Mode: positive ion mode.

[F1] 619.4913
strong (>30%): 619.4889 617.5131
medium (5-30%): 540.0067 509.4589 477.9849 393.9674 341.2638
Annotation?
Ion formula C36H68NaO6+; adduct and structure open. This scan alone may not settle the call. tR 12.7 min.

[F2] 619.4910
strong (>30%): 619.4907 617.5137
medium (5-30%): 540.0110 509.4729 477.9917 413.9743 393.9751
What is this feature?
Ion formula C36H68NaO6+; adduct and structure open. This scan alone may not settle the call. Some main peaks are unassigned, so the spectrum may be mixed. tR 12.8 min.

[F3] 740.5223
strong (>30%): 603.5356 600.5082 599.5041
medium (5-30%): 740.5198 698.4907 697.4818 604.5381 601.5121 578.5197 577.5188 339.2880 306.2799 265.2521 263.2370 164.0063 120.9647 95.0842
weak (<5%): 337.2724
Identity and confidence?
Best ion formula, uncertain: C41H75NO8P+. This scan alone may not settle the call. tR 13.1 min.

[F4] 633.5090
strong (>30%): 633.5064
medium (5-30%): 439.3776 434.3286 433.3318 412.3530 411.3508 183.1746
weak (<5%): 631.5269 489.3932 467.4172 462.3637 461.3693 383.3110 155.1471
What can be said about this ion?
Best ion formula, uncertain: C37H70NaO6+. This scan alone may not settle the call. tR 13.1 min.

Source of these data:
Source given for the study: food metagenome
Acquired on: maXis
Preparation in this study: Ethanol extraction of food; C18 reversed-phase UHPLC, Bruker maXis Impact QTOF, positive polarity LC-MS/MS.
Study design: Untargeted LC-MS/MS metabolomics of commercial candy and confectionery products from the Global FoodOmics project. Each food item is extracted with ethanol and compared across product types; blanks and a standard mix are included.
Material: MILKY_WAY_Bar
Extract: ethanol
Method: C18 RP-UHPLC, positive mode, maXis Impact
Data set: GFOP - Food - Plate23 candy complex
Repository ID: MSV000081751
